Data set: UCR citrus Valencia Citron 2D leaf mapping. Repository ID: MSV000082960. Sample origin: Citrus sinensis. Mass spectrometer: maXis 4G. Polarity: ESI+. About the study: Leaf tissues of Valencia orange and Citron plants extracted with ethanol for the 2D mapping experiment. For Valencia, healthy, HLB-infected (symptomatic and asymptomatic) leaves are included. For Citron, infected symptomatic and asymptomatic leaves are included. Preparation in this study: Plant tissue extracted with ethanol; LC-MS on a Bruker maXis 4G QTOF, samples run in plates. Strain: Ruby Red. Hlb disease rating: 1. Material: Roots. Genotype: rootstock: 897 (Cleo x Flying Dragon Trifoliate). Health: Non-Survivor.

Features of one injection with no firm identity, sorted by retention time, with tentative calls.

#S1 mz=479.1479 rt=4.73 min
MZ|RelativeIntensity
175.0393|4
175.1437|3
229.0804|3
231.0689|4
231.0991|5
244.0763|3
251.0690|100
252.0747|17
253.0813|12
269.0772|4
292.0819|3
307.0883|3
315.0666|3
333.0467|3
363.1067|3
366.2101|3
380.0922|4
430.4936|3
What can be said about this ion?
Composition C28H24NaO6+; not identified further. This scan alone may not settle the call.
Annotated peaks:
253.0813 C14H14NaO3+
231.0991 C12H16NaO3+
175.0393 C10H7O3+

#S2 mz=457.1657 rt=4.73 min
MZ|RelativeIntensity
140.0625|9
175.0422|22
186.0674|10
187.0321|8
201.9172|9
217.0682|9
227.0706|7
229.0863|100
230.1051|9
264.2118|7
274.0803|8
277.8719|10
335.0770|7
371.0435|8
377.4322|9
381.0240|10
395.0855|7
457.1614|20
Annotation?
Best ion formula, uncertain: C28H25O6+. Another ion of the same compound would help confirm this.
Annotated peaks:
457.1614 C28H25O6+ (precursor)
229.0863 C14H13O3+
227.0706 C14H11O3+

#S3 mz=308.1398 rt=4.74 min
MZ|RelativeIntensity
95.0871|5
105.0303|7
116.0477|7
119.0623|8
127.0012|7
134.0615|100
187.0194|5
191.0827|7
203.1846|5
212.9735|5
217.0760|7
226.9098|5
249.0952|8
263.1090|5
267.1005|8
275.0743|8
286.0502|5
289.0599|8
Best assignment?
Best ion formula, uncertain: C18H18N3O2+. This scan alone may not settle the call.

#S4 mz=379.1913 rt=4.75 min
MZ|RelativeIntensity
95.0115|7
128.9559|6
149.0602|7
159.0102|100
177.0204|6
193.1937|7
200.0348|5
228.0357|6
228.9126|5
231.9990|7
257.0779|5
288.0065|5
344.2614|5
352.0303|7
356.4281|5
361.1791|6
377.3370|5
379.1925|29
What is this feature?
Ranked ion formulas (unconfirmed): C16H31N2O6S+, score 0.09.

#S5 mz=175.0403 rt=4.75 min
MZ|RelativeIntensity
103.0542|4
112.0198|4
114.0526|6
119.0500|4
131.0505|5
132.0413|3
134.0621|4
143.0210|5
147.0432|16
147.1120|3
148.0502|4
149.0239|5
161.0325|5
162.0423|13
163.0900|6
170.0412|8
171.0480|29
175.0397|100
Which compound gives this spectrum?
Best ion formula, uncertain: C10H7O3+.

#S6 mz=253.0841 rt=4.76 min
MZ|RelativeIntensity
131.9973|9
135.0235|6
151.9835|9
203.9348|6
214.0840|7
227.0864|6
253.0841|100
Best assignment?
Best ion formula, uncertain: C14H14NaO3+. Another ion of the same compound would help confirm this.

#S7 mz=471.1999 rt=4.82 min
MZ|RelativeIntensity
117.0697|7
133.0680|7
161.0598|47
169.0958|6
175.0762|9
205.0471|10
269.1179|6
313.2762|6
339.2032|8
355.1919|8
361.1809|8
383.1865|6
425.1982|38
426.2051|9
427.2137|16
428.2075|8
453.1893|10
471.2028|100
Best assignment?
[M+H]+ of C26H30O8, probably Limonin, CC1(C)OC2CC(=O)OCC23C1CC(=O)C1(C)C3CCC2(C)C(c3ccoc3)OC(=O)C3OC321.
Annotated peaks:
471.2028 C26H31O8+ (precursor)
453.1893 C26H29O7+ (H2O lost)
427.2137 C25H31O6+ (CO2 lost)
425.1982 C25H29O6+ (CH2O2 lost)
383.1865 C23H27O5+ (C3H4O3 lost)
361.1809 C24H25O3+
355.1919 C22H27O4+
269.1179 C17H17O3+
175.0762 C11H11O2+
161.0598 C10H9O2+
117.0697 C9H9+
Ranked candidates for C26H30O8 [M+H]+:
Limonin, CC1(C)OC2CC(=O)OCC23C1CC(=O)C1(C)C3CCC2(C)C(c3ccoc3)OC(=O)C3OC321, p=77%
CC1(C)OC2CCC(=O)OC23C1CC(=O)C1(C)C3CCC2(C)C(c3ccoc3)OC(=O)C3OC321, p=5%
CC1(C)OC2CC(=O)OCC23C1CC(=O)C1(C)C3CCC2(C)C(c3ccco3)OC(=O)C3OC321, p=5%
not listed, p=13%

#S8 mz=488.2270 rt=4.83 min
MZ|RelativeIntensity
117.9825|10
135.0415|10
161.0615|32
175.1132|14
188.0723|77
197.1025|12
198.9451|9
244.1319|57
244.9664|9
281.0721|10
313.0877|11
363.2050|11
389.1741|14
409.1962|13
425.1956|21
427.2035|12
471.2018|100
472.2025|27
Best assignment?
Best ion formula, uncertain: C26H34NO8+. Likely class: Steroids and steroid derivatives.
Annotated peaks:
471.2018 C26H31O8+ (NH3 lost)
425.1956 C25H29O6+ (CH5NO2 lost)
389.1741 C25H25O4+ (CH9NO4 lost)
244.1319 C15H18NO2+
197.1025 C7H17O6+

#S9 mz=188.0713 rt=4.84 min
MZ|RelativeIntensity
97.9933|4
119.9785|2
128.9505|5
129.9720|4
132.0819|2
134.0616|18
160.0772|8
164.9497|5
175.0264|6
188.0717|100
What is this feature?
Best ion formula, uncertain: C11H10NO2+. This scan alone may not settle the call.

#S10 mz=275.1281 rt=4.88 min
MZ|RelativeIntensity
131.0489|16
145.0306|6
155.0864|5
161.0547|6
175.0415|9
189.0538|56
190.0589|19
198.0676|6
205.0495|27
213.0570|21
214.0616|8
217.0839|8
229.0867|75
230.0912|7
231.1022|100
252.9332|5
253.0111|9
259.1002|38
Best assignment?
Likely formula C16H18O4 ([M+H]+, ion C16H19O4+).
Annotated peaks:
231.1022 C14H15O3+ (C2H4O lost)
229.0867 C14H13O3+ (C2H6O lost)
217.0839 C13H13O3+ (C3H6O lost)
205.0495 C11H9O4+ (C5H10 lost)
189.0538 C11H9O3+ (C5H10O lost)
155.0864 C12H11+
131.0489 C9H7O+

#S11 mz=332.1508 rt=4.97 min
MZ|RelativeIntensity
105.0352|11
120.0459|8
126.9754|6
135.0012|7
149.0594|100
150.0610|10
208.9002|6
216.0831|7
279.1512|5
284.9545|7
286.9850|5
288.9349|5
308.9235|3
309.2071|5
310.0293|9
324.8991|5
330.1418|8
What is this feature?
Best ion formula, uncertain: C18H22NO5+. This scan alone may not settle the call.
Annotated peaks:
149.0594 C9H9O2+

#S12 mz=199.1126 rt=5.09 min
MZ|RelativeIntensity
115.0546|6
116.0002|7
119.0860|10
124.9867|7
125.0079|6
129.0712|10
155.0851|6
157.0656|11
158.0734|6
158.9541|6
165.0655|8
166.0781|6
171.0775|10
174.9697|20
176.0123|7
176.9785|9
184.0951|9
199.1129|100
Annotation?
Composition C14H15O+; not identified further. This scan alone may not settle the call.

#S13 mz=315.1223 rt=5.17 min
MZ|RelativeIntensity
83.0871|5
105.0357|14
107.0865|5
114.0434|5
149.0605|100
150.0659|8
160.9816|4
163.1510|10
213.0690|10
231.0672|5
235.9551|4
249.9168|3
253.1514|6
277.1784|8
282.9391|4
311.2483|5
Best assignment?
[M+H]+ of C18H18O5, probably Diethylene glycol dibenzoate, O=C(OCCOCCOC(=O)c1ccccc1)c1ccccc1. This scan alone may not settle the call.
Annotated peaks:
213.0690 C17H9+
149.0605 C9H9O2+ (piece *CCOC(=O)c1ccccc1)
107.0865 C8H11+
Ranked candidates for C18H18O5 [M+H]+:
Diethylene glycol dibenzoate, O=C(OCCOCCOC(=O)c1ccccc1)c1ccccc1, p=83%
not listed, p=17%

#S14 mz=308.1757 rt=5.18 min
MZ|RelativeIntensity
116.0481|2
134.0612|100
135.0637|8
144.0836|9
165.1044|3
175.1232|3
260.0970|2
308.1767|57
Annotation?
[M+H]+ of C19H21N3O, probably Evodiamide, CNc1ccccc1C(=O)N(C)CCc1c[nH]c2ccccc12.
Annotated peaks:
308.1767 C19H22N3O+ (precursor)
134.0612 C8H8NO+ (piece *C(=O)c1ccccc1NC)
Ranked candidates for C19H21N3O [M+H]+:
Evodiamide, CNc1ccccc1C(=O)N(C)CCc1c[nH]c2ccccc12, p=74%
not listed, p=26%

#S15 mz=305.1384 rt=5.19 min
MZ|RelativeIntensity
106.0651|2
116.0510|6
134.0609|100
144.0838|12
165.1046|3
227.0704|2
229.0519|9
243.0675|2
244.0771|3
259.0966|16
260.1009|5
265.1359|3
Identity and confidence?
Best ion formula, uncertain: C17H21O5+. Much of the strong signal is not assigned to this ion.

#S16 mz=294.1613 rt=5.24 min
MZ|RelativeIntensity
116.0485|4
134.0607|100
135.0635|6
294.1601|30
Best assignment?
[M+H]+ of C18H19N3O, probably N-[2-(1H-indol-3-yl)ethyl]-2-(methylamino)benzamide, CNc1ccccc1C(=O)NCCc1c[nH]c2ccccc12. Likely class: Indoles and derivatives.
Annotated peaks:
294.1601 C18H20N3O+ (precursor)
134.0607 C8H8NO+ (piece *C(=O)c1ccccc1NC)
116.0485 C8H6N+ (piece *c1c[nH]c2ccccc12)
Ranked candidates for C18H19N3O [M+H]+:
N-[2-(1H-indol-3-yl)ethyl]-2-(methylamino)benzamide, CNc1ccccc1C(=O)NCCc1c[nH]c2ccccc12, p=80%
not listed, p=20%

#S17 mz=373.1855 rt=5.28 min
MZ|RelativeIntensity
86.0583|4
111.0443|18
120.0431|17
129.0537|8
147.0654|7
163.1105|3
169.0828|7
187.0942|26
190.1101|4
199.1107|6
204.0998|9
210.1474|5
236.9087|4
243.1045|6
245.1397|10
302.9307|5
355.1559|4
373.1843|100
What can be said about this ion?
Composition C18H29O8+; not identified further. This scan alone may not settle the call.

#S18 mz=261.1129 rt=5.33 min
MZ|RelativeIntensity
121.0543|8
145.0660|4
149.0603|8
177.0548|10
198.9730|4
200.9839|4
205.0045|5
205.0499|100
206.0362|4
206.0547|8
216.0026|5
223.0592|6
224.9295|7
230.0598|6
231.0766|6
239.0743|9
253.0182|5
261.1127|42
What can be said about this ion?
Likely formula C15H16O4 ([M+H]+, ion C15H17O4+). This scan alone may not settle the call.
Annotated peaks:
261.1127 C15H17O4+ (precursor)
205.0499 C11H9O4+ (C4H8 lost)
177.0548 C10H9O3+ (C5H8O lost)
149.0603 C9H9O2+
145.0660 C10H9O+

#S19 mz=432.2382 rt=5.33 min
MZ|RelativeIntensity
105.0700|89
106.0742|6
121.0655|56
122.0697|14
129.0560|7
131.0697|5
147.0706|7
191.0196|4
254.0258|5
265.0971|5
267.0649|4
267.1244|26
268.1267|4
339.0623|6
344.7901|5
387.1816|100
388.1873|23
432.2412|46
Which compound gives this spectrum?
Precursor loses C2H7N to 387.1816. Low-mass fragments fit 105.0700 C8H9+.

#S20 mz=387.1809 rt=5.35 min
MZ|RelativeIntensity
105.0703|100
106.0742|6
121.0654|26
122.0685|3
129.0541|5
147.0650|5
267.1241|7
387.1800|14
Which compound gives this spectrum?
Tentatively Cc1ccc(C2OC3COC(c4ccc(C)cc4)OC3C(C(O)CO)O2)cc1 (C22H26O6, [M+H]+).
Annotated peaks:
387.1800 C22H27O6+ (precursor)
267.1241 C14H19O5+
147.0650 C6H11O4+
129.0541 C6H9O3+
121.0654 C8H9O+
105.0703 C8H9+
Ranked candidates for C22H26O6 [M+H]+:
Cc1ccc(C2OC3COC(c4ccc(C)cc4)OC3C(C(O)CO)O2)cc1, p=51%
Cc1ccc(C2OCC(C3OC(c4ccc(C)cc4)OC3C(O)CO)O2)cc1, p=5%
Cc1ccc(C2OCC(C(O)C(O)C3COC(c4ccc(C)cc4)O3)O2)cc1, p=4%
not listed, p=40%

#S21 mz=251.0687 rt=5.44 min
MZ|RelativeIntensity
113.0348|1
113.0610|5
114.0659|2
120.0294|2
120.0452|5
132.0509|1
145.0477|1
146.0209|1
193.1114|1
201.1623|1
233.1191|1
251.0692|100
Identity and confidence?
Best ion formula, uncertain: C14H12NaO3+. Another ion of the same compound would help confirm this.

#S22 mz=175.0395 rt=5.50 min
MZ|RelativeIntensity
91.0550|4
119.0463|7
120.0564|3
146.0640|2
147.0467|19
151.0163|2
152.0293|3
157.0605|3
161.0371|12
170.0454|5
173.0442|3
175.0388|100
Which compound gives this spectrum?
Composition C10H7O3+; not identified further. This scan alone may not settle the call.

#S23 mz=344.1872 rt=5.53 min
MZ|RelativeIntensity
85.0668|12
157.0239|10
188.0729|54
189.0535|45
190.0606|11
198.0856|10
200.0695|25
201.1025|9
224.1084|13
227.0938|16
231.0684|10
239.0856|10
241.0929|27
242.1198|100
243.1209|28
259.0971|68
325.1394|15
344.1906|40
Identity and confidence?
Best ion formula, uncertain: C20H26NO4+.

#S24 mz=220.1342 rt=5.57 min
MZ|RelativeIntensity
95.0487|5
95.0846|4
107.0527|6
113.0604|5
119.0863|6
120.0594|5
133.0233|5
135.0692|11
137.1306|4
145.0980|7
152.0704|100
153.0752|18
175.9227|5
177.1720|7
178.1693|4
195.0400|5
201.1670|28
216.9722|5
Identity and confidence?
Best ion formula, uncertain: C13H18NO2+. This scan alone may not settle the call.
Annotated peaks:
152.0704 C8H10NO2+ (C5H8 lost)
119.0863 C9H11+
113.0604 C6H9O2+
95.0846 C7H11+
95.0487 C6H7O+

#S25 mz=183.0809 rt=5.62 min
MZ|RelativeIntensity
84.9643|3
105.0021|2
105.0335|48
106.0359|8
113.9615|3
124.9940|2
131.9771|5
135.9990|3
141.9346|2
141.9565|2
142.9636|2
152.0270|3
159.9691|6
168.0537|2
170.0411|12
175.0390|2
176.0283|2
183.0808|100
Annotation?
Likely formula C13H10O ([M+H]+, ion C13H11O+).
Annotated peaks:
183.0808 C13H11O+ (precursor)
105.0335 C7H5O+ (C6H6 lost)
Ranked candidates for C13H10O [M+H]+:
Benzophenone, O=C(c1ccccc1)c1ccccc1, p=43%
Atractylodin, CC=CC#CC#CC=Cc1ccco1, p=3%
2-cyclopenta-2,4-dien-1-ylidene-1-phenylethanone, O=C(C=C1C=CC=C1)c1ccccc1, p=3%
not listed, p=51%
